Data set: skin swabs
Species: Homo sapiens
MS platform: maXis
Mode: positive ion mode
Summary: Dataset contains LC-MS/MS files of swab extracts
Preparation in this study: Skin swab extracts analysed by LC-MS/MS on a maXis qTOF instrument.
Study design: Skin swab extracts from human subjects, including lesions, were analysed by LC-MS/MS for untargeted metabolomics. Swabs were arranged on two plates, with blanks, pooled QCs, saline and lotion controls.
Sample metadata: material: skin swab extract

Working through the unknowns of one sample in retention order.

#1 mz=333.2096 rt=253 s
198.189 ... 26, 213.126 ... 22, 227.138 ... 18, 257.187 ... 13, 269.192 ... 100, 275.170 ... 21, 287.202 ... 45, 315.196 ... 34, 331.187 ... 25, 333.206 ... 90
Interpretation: [M+H]+ of C20H28O4; best candidate, uncertain: Marrubiin, CC1CC2OC(=O)C3(C)CCCC(C)(C23)C1(O)CCc1ccoc1. This scan alone may not settle the call.
Possible structures for C20H28O4 [M+H]+ (probability): 0.51 Marrubiin, CC1CC2OC(=O)C3(C)CCCC(C)(C23)C1(O)CCc1ccoc1 | 0.49 something else
Fragment ions: 333.206 precursor | 315.196 C20H27O3+ (loss of H2O) | 287.202 C19H27O2+ (loss of CH2O2) | 269.192 C19H25O+ (loss of CH2O2 + H2O) | 257.187 C18H25O+ (loss of C2H4O3) | 213.126 C15H17O+

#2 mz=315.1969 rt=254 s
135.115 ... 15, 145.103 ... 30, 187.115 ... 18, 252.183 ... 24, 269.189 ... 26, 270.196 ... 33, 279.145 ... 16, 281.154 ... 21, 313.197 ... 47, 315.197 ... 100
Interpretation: Composition C20H27O3+; not identified further. This scan alone may not settle the call.

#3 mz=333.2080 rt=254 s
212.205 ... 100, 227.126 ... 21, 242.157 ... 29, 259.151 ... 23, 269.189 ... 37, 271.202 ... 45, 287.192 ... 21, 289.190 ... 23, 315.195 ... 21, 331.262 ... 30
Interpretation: Best ion formula, uncertain: C20H29O4+. This scan alone may not settle the call. Some main peaks are unassigned, so the spectrum may be mixed.

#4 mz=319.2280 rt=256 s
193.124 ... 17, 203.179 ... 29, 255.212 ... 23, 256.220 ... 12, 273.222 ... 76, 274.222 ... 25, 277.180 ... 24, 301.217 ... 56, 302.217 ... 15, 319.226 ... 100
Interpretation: Likely formula C20H30O3 ([M+H]+, ion C20H31O3+).
Possible structures for C20H30O3 [M+H]+ (probability): 0.24 Isosteviol, CC12CCC3C(CCC4C(C)(C(=O)O)CCCC34C)(CC1=O)C2 | 0.04 Steviol, C=C1CC23CCC4C(C)(C(=O)O)CCCC4(C)C2CCC1(O)C3 | 0.72 something else
Fragment ions: 319.226 precursor | 301.217 C20H29O2+ (loss of H2O) | 277.180 C17H25O3+ (loss of C3H6) | 273.222 C19H29O+ (loss of CH2O2) | 255.212 C19H27+ (loss of CH2O2 + H2O) | 203.179 C15H23+ | 193.124 C12H17O2+

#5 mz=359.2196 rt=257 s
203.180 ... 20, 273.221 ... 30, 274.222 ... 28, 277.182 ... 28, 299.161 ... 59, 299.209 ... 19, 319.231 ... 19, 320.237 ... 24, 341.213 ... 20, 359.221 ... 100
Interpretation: Best ion formula, uncertain: C20H32NaO4+. This scan alone may not settle the call.

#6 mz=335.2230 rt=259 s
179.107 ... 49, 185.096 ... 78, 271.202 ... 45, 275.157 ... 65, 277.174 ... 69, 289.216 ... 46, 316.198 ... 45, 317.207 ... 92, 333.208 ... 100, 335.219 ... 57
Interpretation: Best ion formula, uncertain: C20H31O4+. Some main peaks are unassigned, so the spectrum may be mixed.

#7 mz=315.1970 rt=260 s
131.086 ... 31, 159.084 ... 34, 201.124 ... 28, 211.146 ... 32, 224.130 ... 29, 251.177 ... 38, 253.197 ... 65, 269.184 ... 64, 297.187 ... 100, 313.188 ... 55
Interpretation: Likely formula C20H26O3 ([M+H]+, ion C20H27O3+).

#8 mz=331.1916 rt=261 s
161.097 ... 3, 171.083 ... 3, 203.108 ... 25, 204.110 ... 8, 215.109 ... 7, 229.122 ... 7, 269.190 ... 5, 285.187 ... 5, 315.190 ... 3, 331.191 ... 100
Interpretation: Likely formula C20H26O4 ([M+H]+, ion C20H27O4+).
Fragment ions: 331.191 precursor | 285.187 C19H25O2+ (loss of CH2O2) | 269.190 C19H25O+ (loss of CH2O3) | 229.122 C15H17O2+ | 203.108 C13H15O2+ | 161.097 C11H13O+

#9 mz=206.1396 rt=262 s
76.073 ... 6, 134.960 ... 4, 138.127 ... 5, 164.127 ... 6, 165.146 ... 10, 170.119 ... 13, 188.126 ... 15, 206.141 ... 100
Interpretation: [M+H]+ of C9H19NO4; best candidate, uncertain: Dexpanthenol, CC(C)(CO)C(O)C(=O)NCCCO.
Possible structures for C9H19NO4 [M+H]+ (probability): 0.62 Dexpanthenol, CC(C)(CO)C(O)C(=O)NCCCO | 0.06 CC(O)CNC(=O)C(O)C(C)(C)CO (in silico) | 0.32 something else
Fragment ions: 206.141 precursor | 188.126 C9H18NO3+ (loss of H2O) | 170.119 C9H16NO2+ (loss of 2 H2O) | 164.127 C7H18NO3+ (loss of C2H2O)

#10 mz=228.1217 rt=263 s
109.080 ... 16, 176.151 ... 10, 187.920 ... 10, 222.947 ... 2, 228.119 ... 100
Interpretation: Composition C9H19NNaO4+; not identified further. Another ion of the same compound would help confirm this.

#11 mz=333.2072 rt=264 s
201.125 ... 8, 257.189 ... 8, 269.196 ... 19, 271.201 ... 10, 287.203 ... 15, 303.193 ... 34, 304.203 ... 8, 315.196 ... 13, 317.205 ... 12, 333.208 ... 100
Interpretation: Likely formula C20H28O4 ([M+H]+, ion C20H29O4+).
Fragment ions: 333.208 precursor | 315.196 C20H27O3+ (loss of H2O) | 303.193 C19H27O3+ (loss of CH2O) | 287.203 C19H27O2+ (loss of CH2O2) | 257.189 C18H25O+ (loss of C2H4O3) | 201.125 C14H17O+

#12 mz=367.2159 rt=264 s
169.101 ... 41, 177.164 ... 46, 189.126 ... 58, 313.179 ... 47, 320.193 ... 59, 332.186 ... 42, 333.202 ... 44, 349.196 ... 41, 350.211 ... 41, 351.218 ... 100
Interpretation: Best ion formula, uncertain: C20H31O6+. This scan alone may not settle the call.

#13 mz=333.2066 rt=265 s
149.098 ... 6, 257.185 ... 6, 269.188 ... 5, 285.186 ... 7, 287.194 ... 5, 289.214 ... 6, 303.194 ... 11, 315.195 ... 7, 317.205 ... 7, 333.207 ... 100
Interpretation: Composition C20H29O4+; not identified further.

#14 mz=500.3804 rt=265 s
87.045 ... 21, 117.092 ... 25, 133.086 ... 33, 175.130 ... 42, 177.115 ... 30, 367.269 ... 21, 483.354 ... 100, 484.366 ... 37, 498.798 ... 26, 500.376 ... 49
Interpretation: Best ion formula, uncertain: C24H54NO9+. Another ion of the same compound would help confirm this.

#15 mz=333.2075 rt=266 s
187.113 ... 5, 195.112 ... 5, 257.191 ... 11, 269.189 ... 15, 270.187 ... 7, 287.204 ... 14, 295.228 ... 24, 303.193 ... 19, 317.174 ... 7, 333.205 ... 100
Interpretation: Best ion formula, uncertain: C20H29O4+.

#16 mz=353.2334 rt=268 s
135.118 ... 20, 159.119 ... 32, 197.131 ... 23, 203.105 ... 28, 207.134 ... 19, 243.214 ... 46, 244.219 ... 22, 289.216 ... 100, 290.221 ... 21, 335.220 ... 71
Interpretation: Likely formula C20H32O5 ([M+H]+, ion C20H33O5+).
Possible structures for C20H32O5 [M+H]+ (probability): 0.14 CC(=CC(=O)O)CCC1(C)C(C)CCC2(C)C1CC(C(=O)O)C2(C)O | 0.86 something else
Fragment ions: 335.220 C20H31O4+ (loss of H2O) | 289.216 C19H29O2+ (loss of CH2O2 + H2O) | 135.118 C10H15+

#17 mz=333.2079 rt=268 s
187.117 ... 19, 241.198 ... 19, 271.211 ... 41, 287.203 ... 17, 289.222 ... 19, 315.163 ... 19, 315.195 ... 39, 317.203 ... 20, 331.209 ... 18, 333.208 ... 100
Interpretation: Best ion formula, uncertain: C20H29O4+. Some main peaks are unassigned, so the spectrum may be mixed.

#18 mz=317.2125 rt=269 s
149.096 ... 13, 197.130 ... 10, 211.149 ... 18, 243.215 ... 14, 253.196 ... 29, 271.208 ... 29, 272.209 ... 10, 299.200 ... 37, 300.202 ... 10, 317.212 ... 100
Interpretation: Likely formula C20H28O3 ([M+H]+, ion C20H29O3+).
Fragment ions: 317.212 precursor | 299.200 C20H27O2+ (loss of H2O) | 271.208 C19H27O+ (loss of CH2O2) | 253.196 C19H25+ (loss of CH2O2 + H2O) | 211.149 C16H19+ | 197.130 C15H17+ | 149.096 C10H13O+

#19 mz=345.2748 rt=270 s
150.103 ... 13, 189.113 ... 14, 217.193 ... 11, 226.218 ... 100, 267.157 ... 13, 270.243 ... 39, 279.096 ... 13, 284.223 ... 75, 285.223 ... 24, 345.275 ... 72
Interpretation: Best ion formula, uncertain: C18H37N2O4+.
Possible structures for C18H36N2O4 [M+H]+ (probability): 0.46 CCCCCCCCCCCC(=O)NCCN(CCO)CC(=O)O | 0.54 something else
Fragment ions: 345.275 precursor | 284.223 C16H30NO3+ (loss of C2H7NO) | 270.243 C16H32NO2+ (loss of C2H5NO2) | 226.218 C14H28NO+ | 189.113 C9H17O4+

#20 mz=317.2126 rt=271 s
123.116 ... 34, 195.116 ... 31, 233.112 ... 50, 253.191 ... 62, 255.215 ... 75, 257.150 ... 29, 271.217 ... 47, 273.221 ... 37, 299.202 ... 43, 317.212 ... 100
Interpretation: Best ion formula, uncertain: C20H29O3+. Some main peaks are unassigned, so the spectrum may be mixed.

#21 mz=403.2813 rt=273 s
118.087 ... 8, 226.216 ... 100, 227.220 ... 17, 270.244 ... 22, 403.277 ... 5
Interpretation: Best ion formula, uncertain: C20H39N2O6+.
Possible structures for C20H38N2O6 [M+H]+ (probability): 0.28 CCCCCCCCCCCC(=O)N(CCO)CCN(CC(=O)O)CC(=O)O | 0.10 CCCCCCCCCCCC(=O)NCCN(CCOCC(=O)O)CC(=O)O | 0.62 something else
Fragment ions: 403.277 precursor | 270.244 C16H32NO2+ | 226.216 C14H28NO+ | 118.087 C5H12NO2+

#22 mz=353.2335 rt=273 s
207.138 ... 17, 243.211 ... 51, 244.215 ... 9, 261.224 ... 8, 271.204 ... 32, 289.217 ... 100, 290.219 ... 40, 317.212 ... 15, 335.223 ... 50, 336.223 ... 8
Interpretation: Best ion formula, uncertain: C20H33O5+.
Fragment ions: 335.223 C20H31O4+ (loss of H2O) | 317.212 C20H29O3+ (loss of 2 H2O) | 289.217 C19H29O2+ (loss of CH2O2 + H2O) | 271.204 C19H27O+ (loss of CH6O4) | 261.224 C18H29O+ (loss of C2H4O4) | 243.211 C18H27+ | 207.138 C13H19O2+

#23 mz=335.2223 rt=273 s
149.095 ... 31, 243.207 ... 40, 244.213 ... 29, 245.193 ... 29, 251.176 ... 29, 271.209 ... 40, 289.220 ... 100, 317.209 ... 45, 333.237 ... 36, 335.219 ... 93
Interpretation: Likely formula C20H30O4 ([M+H]+, ion C20H31O4+).

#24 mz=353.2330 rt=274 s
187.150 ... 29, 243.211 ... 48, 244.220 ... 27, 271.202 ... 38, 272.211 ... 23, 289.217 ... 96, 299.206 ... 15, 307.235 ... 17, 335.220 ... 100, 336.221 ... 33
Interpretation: Likely formula C20H32O5 ([M+H]+, ion C20H33O5+).
Fragment ions: 335.220 C20H31O4+ (loss of H2O) | 289.217 C19H29O2+ (loss of CH2O2 + H2O) | 271.202 C19H27O+ (loss of CH6O4) | 243.211 C18H27+ | 187.150 C14H19+

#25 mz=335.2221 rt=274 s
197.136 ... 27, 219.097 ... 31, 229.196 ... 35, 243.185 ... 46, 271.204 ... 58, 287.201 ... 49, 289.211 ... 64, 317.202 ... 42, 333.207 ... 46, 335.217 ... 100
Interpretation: Likely formula C20H30O4 ([M+H]+, ion C20H31O4+). Some main peaks are unassigned, so the spectrum may be mixed.

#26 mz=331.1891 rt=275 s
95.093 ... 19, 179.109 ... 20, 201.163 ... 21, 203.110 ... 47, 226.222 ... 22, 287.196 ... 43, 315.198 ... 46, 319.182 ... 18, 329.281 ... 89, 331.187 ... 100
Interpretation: Best ion formula, uncertain: C20H27O4+. Some main peaks are unassigned, so the spectrum may be mixed.

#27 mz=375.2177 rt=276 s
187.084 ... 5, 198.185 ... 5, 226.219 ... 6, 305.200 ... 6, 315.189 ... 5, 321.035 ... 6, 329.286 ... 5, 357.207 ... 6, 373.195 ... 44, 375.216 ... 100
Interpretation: Composition C20H32NaO5+; not identified further. Another ion of the same compound would help confirm this.

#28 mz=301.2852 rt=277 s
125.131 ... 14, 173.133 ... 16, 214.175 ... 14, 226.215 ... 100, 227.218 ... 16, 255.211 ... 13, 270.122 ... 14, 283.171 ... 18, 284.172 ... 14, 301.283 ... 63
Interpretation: Best ion formula, uncertain: C17H37N2O2+. This scan alone may not settle the call.

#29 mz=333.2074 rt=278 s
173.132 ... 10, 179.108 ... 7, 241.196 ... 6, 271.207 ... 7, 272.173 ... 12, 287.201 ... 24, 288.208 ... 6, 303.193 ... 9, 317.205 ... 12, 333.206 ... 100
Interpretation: Likely formula C20H28O4 ([M+H]+, ion C20H29O4+).
Fragment ions: 333.206 precursor | 303.193 C19H27O3+ (loss of CH2O) | 287.201 C19H27O2+ (loss of CH2O2) | 271.207 C19H27O+ (loss of CH2O3) | 241.196 C18H25+ (loss of C2H4O4) | 179.108 C11H15O2+ | 173.132 C13H17+

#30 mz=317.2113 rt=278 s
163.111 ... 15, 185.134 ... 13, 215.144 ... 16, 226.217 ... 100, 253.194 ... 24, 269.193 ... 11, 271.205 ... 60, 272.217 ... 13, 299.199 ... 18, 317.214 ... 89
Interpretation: Likely formula C20H28O3 ([M+H]+, ion C20H29O3+).
Fragment ions: 317.214 precursor | 299.199 C20H27O2+ (loss of H2O) | 271.205 C19H27O+ (loss of CH2O2) | 253.194 C19H25+ (loss of CH2O2 + H2O) | 215.144 C15H19O+ | 185.134 C14H17+ | 163.111 C11H15O+
